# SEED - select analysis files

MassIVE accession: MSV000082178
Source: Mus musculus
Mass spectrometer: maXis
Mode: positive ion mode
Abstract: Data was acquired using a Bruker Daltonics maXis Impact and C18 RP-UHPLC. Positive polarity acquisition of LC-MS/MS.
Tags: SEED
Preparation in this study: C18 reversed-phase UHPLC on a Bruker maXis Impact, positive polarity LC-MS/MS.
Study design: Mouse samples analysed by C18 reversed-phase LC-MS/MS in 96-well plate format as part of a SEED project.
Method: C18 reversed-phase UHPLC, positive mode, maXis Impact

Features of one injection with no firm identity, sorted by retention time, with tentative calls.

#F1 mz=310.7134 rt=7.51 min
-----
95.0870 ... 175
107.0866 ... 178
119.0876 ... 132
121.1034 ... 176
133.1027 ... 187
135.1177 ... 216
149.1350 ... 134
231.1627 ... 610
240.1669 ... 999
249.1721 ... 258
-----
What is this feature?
Fragments with one fitting formula: 107.0866 C8H11+, 95.0870 C7H11+. No formula scored well. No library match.

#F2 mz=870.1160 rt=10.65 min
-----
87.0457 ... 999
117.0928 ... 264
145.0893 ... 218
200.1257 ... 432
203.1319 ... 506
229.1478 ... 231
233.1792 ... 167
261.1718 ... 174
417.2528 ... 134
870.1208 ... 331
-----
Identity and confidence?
Fragments with one fitting formula: 117.0928 C6H13O2+, 87.0457 C4H7O2+. No formula scored well. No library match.

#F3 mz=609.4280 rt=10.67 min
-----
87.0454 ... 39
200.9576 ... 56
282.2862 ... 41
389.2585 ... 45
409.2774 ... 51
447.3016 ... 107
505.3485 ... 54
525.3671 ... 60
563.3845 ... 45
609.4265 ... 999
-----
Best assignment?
Precursor loses C2H6O to 563.3845. Fragments with one fitting formula: 87.0454 C4H7O2+. No formula scored well. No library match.

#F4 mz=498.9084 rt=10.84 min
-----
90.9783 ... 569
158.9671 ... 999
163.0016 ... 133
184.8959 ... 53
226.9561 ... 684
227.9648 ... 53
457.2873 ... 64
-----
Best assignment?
Probably not a sample metabolite as such: salt cluster ion, C7H3O10F6Na6+.

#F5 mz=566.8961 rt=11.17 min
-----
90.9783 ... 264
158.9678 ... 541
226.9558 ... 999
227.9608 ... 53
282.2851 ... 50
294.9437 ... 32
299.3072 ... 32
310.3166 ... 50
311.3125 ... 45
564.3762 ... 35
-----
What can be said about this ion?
Likely inorganic or metal-containing ion.

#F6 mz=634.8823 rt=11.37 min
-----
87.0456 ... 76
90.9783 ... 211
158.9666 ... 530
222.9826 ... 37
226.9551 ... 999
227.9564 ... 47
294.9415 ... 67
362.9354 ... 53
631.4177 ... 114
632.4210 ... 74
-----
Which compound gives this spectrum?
Likely inorganic or metal-containing ion.

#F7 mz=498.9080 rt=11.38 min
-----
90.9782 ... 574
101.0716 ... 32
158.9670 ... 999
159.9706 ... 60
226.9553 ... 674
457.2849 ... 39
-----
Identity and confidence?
Probably not a sample metabolite as such: salt cluster ion, C7H3O10F6Na6+.

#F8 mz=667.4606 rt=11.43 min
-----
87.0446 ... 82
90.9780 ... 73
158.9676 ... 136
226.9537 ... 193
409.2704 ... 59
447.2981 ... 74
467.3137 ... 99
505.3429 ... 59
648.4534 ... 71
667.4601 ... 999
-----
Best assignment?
Fragments with one fitting formula: 87.0446 C4H7O2+. No formula scored well. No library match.

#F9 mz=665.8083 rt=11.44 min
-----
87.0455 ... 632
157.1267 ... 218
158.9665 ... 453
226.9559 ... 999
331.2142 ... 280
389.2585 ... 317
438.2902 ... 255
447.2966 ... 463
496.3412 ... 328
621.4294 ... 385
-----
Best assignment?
Likely inorganic or metal-containing ion. This scan alone may not settle the call.

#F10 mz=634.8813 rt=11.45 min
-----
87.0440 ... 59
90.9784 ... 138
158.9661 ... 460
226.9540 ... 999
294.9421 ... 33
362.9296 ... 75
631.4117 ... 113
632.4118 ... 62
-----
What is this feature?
Likely inorganic or metal-containing ion.

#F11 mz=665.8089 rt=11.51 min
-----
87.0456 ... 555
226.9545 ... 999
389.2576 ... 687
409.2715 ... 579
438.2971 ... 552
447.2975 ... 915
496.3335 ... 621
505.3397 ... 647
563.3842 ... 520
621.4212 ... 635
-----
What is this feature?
Likely inorganic or metal-containing ion. This scan alone may not settle the call.

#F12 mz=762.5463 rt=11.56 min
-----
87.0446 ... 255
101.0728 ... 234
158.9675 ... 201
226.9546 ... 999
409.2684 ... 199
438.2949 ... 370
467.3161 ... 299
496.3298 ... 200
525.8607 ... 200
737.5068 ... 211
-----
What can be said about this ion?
Fragments with one fitting formula: 87.0446 C4H7O2+. No formula scored well. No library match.

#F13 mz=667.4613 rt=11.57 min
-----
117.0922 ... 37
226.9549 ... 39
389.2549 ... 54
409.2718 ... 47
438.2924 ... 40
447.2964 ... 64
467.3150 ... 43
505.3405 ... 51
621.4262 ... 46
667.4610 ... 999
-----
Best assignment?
Fragments with one fitting formula: 117.0922 C6H13O2+. No formula scored well. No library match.

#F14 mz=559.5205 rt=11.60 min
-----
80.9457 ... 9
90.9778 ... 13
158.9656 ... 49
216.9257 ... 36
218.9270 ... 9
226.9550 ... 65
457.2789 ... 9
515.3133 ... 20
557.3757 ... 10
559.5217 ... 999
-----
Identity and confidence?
Likely inorganic or metal-containing ion.

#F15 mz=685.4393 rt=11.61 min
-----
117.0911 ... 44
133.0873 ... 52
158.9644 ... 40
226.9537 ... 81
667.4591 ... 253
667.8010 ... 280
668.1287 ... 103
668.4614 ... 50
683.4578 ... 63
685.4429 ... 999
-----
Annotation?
Composition C42H63NaO4P+; not identified further. Another ion of the same compound would help confirm this.
